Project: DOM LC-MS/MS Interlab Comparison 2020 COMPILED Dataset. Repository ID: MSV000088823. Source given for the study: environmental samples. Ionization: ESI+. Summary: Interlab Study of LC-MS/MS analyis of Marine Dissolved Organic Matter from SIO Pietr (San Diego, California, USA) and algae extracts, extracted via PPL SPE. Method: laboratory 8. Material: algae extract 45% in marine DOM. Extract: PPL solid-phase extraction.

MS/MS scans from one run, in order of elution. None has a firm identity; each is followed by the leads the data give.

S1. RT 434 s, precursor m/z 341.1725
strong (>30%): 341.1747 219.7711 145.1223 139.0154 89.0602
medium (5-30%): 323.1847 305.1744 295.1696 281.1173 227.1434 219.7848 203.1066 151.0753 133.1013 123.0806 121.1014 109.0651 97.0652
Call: Tentative composition C14H30O7P+. A better scan would help confirm this.
Assigned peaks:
  89.0602 C4H9O2+
  97.0652 C6H9O+
  109.0651 C7H9O+
  121.1014 C9H13+
  123.0806 C8H11O+
  133.1013 C10H13+
  139.0154 C3H8O4P+
  145.1223 C8H17O2+
  151.0753 C9H11O2+
  203.1066 C13H15O2+
  341.1747 C14H30O7P+ (precursor)

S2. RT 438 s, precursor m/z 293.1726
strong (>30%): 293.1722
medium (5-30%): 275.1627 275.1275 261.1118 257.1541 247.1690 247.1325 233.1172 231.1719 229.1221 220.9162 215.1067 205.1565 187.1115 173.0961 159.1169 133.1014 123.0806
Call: Mass differences fit H2O to 275.1627, C2H6O to 247.1325. Small ions: 123.0806 C8H11O+.

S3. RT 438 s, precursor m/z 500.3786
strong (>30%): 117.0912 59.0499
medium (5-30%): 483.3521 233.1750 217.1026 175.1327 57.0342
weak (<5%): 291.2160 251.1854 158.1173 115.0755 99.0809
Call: Likely PPG (8), CC(O)COC(C)COC(C)COC(C)COC(C)COC(C)COC(C)COC(C)CO (C24H50O9, [M+NH4]+). Class: Organooxygen compounds.
Chance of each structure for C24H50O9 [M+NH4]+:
  0.71 PPG (8), CC(O)COC(C)COC(C)COC(C)COC(C)COC(C)COC(C)COC(C)CO
  0.06 CC(O)COC(C)COC(C)COC(C)COCC(C)OCC(C)OCC(C)OCC(C)O
  0.23 something else
Assigned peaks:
  57.0342 C3H5O+
  59.0499 C3H7O+
  117.0912 C6H13O2+
  175.1327 C9H19O3+
  233.1750 C12H25O4+
  483.3521 C24H51O9+ (NH3 lost)

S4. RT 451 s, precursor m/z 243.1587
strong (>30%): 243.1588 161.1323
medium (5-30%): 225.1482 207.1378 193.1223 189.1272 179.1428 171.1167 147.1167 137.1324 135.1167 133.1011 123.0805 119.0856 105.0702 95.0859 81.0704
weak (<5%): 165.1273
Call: Ion C13H23O4+, likely [M+H]+ of C13H22O4; structure open. Class: Fatty Acyls.
Assigned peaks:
  81.0704 C6H9+
  95.0859 C7H11+
  105.0702 C8H9+
  119.0856 C9H11+
  123.0805 C8H11O+
  133.1011 C10H13+
  135.1167 C10H15+
  137.1324 C10H17+
  147.1167 C11H15+ (C2H8O4 lost)
  161.1323 C12H17+ (CH6O4 lost)
  165.1273 C11H17O+ (C2H6O3 lost)
  171.1167 C13H15+ (H8O4 lost)
  179.1428 C12H19O+ (CH2O2 + H2O lost)
  189.1272 C13H17O+ (3 H2O lost)
  193.1223 C12H17O2+ (CH6O2 lost)
  207.1378 C13H19O2+ (2 H2O lost)
  225.1482 C13H21O3+ (H2O lost)
  243.1588 C13H23O4+ (precursor)

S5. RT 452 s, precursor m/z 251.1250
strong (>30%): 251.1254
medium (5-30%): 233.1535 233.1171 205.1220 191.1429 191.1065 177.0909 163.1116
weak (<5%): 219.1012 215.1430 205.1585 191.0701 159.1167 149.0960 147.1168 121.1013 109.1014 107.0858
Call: Ion C12H20NaO4+, likely [M+Na]+ of C12H20O4; structure open.
Assigned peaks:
  107.0858 C8H11+
  109.1014 C8H13+
  121.1013 C9H13+
  147.1168 C11H15+
  149.0960 C10H13O+
  159.1167 C12H15+ (H5NaO4 lost)
  163.1116 C11H15O+ (CH5NaO3 lost)
  177.0909 C11H13O2+ (CH7NaO2 lost)
  191.1065 C12H15O2+ (H5NaO2 lost)
  251.1254 C12H20NaO4+ (precursor)

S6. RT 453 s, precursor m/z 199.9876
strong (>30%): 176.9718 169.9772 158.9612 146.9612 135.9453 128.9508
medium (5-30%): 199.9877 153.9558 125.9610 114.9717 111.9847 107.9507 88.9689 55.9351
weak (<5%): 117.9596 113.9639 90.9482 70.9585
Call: Likely inorganic or metal-containing ion.

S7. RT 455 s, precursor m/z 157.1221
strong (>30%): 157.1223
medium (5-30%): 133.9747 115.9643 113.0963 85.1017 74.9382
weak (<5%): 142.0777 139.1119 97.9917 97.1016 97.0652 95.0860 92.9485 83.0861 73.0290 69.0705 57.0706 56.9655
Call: Ion formula C9H17O2+; adduct and structure open. May be an in-source fragment.

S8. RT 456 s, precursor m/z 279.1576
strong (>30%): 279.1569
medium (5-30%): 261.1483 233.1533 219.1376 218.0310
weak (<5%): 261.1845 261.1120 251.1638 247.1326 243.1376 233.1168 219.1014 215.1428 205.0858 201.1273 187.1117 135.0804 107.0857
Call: Mass differences fit H2O to 261.1483, CO to 251.1638, CH2O2 to 233.1533, C2H4O2 to 219.1376. Small ions: 135.0804 C9H11O+, 107.0857 C8H11+.

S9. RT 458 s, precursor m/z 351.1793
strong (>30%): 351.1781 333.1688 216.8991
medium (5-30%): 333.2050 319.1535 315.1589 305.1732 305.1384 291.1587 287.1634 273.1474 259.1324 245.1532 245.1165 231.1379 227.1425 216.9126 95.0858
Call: Mass differences fit H2O to 333.1688, 2 H2O to 315.1589, C2H6O to 305.1384, CH2O2 + H2O to 287.1634. Small ions: 95.0858 C7H11+.

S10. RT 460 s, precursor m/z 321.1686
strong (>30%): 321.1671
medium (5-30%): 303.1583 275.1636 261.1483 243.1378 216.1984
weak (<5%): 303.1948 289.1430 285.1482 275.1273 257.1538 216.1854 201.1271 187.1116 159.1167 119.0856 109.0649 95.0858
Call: Mass differences fit H2O to 303.1583, CH2O2 to 275.1636, C2H4O2 to 261.1483, CH2O2 + H2O to 257.1538. Small ions: 159.1167 C12H15+, 119.0856 C9H11+, 109.0649 C7H9O+, 95.0858 C7H11+.

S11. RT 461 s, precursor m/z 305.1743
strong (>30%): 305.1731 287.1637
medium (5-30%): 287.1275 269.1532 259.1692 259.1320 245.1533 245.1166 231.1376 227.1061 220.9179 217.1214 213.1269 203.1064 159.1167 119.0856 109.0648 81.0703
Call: Candidate ion formulas, none certain: C18H25O4+ (49% of fragment height). Under C18H25O4+: main product ions: 287.1637 C18H23O3+, 269.1532 C18H21O2+, 259.1692 C17H23O2+, 245.1533 C16H21O2+, 231.1376 C15H19O2+, 227.1061 C15H15O2+, 213.1269 C15H17O+, 203.1064 C13H15O2+, 159.1167 C12H15+, 119.0856 C9H11+, 109.0648 C7H9O+, 81.0703 C6H9+. Mass differences fit H2O to 287.1637, 2 H2O to 269.1532, CH2O2 to 259.1692, C2H4O2 to 245.1533.

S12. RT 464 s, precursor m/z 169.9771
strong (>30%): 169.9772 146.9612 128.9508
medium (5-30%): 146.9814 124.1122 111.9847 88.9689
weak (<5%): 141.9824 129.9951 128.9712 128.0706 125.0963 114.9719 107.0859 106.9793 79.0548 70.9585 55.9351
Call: Likely inorganic or metal-containing ion.

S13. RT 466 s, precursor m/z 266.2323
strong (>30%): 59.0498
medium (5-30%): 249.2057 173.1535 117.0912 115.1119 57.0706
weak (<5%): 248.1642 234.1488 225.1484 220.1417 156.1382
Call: [M+NH4]+ of C13H28O4; a weak lead is Tri(propylene glycol) butyl ether, CCCCOCC(C)OCC(C)OCC(C)O or something close to it. Class: Organooxygen compounds.
Chance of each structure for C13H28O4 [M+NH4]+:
  0.37 Tri(propylene glycol) butyl ether, CCCCOCC(C)OCC(C)OCC(C)O
  0.14 3-[3-(3-butoxypropoxy)propoxy]propan-1-ol, CCCCOCCCOCCCOCCCO
  0.49 something else
Assigned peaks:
  57.0706 C4H9+
  59.0498 C3H7O+
  115.1119 C7H15O+
  117.0912 C6H13O2+
  173.1535 C10H21O2+ (C3H11NO2 lost)
  249.2057 C13H29O4+ (NH3 lost)

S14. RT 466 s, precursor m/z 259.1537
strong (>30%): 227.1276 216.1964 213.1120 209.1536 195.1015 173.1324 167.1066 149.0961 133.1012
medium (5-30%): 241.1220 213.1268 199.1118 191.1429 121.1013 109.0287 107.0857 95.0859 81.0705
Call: Ion C13H23O5+, likely [M+H]+ of C13H22O5; structure open.
Assigned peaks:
  81.0705 C6H9+
  95.0859 C7H11+
  107.0857 C8H11+
  109.0287 C6H5O2+
  121.1013 C9H13+
  133.1012 C10H13+
  149.0961 C10H13O+
  167.1066 C10H15O2+ (C3H8O3 lost)
  195.1015 C11H15O3+ (C2H8O2 lost)
  213.1120 C11H17O4+ (C2H6O lost)
  227.1276 C12H19O4+ (CH4O lost)

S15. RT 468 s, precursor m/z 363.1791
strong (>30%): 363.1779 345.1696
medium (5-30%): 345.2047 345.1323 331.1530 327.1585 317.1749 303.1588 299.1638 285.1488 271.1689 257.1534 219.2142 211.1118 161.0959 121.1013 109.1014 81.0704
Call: Mass differences fit H2O to 345.1696, 2 H2O to 327.1585, CH2O2 to 317.1749, CH2O2 + H2O to 299.1638. Small ions: 161.0959 C11H13O+, 121.1013 C9H13+, 109.1014 C8H13+, 81.0704 C6H9+.

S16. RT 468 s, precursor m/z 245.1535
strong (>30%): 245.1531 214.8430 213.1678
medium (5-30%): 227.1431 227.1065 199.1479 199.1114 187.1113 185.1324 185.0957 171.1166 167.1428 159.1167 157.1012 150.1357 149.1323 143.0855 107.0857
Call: Tentative composition C16H21O2+.
Assigned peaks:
  107.0857 C8H11+
  143.0855 C11H11+
  149.1323 C11H17+ (C5H4O2 lost)
  157.1012 C12H13+ (C4H8O2 lost)
  159.1167 C12H15+ (C4H6O2 lost)
  171.1166 C13H15+ (C3H6O2 lost)
  185.0957 C13H13O+ (C3H8O lost)
  185.1324 C14H17+ (C2H4O2 lost)
  187.1113 C13H15O+ (C3H6O lost)
  199.1114 C14H15O+ (C2H6O lost)
  199.1479 C15H19+ (CH2O2 lost)
  227.1431 C16H19O+ (H2O lost)
  245.1531 C16H21O2+ (precursor)

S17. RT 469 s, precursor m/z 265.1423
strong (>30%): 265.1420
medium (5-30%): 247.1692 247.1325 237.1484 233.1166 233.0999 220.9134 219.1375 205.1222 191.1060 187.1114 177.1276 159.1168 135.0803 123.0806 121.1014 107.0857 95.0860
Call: Mass differences fit H2O to 247.1325, CH4O to 233.1166, CH2O2 to 219.1375, C2H4O2 to 205.1222. Small ions: 159.1168 C12H15+, 135.0803 C9H11O+, 123.0806 C8H11O+, 121.1014 C9H13+, 107.0857 C8H11+, 95.0860 C7H11+.

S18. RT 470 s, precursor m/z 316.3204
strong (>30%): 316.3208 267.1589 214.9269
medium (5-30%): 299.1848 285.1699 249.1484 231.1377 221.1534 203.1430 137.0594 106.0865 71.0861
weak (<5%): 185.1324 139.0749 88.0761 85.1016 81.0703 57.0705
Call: Small ions: 106.0865 C4H12NO2+, 88.0761 C4H10NO+, 85.1016 C6H13+, 81.0703 C6H9+, 71.0861 C5H11+.

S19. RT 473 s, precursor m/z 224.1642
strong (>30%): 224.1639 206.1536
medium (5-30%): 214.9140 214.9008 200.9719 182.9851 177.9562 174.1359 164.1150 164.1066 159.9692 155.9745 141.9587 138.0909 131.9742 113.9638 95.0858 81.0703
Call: Ion formula C13H22NO2+; adduct and structure open.

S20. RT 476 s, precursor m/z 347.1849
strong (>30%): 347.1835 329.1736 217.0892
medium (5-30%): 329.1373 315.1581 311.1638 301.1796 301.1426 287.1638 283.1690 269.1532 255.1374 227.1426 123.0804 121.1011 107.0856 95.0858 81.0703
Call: Mass differences fit 2 H2O to 311.1638, CH2O2 to 301.1796, C2H4O2 to 287.1638, CH2O2 + H2O to 283.1690. Small ions: 123.0804 C8H11O+, 121.1011 C9H13+, 107.0856 C8H11+, 95.0858 C7H11+, 81.0703 C6H9+.

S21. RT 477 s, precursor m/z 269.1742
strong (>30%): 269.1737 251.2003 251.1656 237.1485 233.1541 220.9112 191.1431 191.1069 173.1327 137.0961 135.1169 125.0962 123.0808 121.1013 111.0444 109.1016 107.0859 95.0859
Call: Ion C15H25O4+, likely [M+H]+ of C15H24O4; structure open.
Assigned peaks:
  95.0859 C7H11+
  107.0859 C8H11+
  109.1016 C8H13+
  111.0444 C6H7O2+
  121.1013 C9H13+
  123.0808 C8H11O+
  125.0962 C8H13O+
  135.1169 C10H15+
  137.0961 C9H13O+
  173.1327 C13H17+ (C2H8O4 lost)
  191.1069 C12H15O2+ (C3H10O2 lost)
  191.1431 C13H19O+ (C2H6O3 lost)
  233.1541 C15H21O2+ (2 H2O lost)
  237.1485 C14H21O3+ (CH4O lost)
  269.1737 C15H25O4+ (precursor)

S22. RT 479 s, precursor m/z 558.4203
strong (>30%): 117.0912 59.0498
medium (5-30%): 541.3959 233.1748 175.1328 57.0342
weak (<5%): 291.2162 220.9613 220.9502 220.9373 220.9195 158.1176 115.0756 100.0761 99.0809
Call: Likely PPG (9), CC(O)COC(C)COC(C)COC(C)COC(C)COC(C)COC(C)COC(C)COC(C)CO (C27H56O10, [M+NH4]+). Class: Organooxygen compounds.
Chance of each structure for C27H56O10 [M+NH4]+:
  0.86 PPG (9), CC(O)COC(C)COC(C)COC(C)COC(C)COC(C)COC(C)COC(C)COC(C)CO
  0.14 something else
Assigned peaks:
  57.0342 C3H5O+
  59.0498 C3H7O+
  117.0912 C6H13O2+
  175.1328 C9H19O3+
  233.1748 C12H25O4+
  541.3959 C27H57O10+ (NH3 lost)

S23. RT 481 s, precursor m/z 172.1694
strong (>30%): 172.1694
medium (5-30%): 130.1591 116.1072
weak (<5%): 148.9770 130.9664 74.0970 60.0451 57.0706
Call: Likely N,N-Dibutylacetamide, CCCCN(CCCC)C(C)=O (C10H21NO, [M+H]+).
Chance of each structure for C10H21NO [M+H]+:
  0.71 N,N-Dibutylacetamide, CCCCN(CCCC)C(C)=O
  0.29 something else
Assigned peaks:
  57.0706 C4H9+ from *CCCC
  60.0451 C2H6NO+
  74.0970 C4H12N+ (C6H10O lost)
  116.1072 C6H14NO+ from *N(CCCC)C(C)=O
  130.1591 C8H20N+ (C2H2O lost)
  172.1694 C10H22NO+ (precursor)

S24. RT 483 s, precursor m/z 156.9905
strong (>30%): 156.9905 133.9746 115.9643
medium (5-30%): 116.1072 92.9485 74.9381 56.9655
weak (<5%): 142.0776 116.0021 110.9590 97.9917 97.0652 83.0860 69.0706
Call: Likely inorganic or metal-containing ion.

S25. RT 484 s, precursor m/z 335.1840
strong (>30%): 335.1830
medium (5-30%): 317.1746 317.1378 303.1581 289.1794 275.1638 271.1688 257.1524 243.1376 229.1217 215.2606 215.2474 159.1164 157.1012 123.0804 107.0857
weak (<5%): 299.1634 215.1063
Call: Mass differences fit H2O to 317.1746, CH4O to 303.1581, CH2O2 to 289.1794, C2H4O2 to 275.1638. Small ions: 157.1012 C12H13+, 123.0804 C8H11O+, 107.0857 C8H11+.
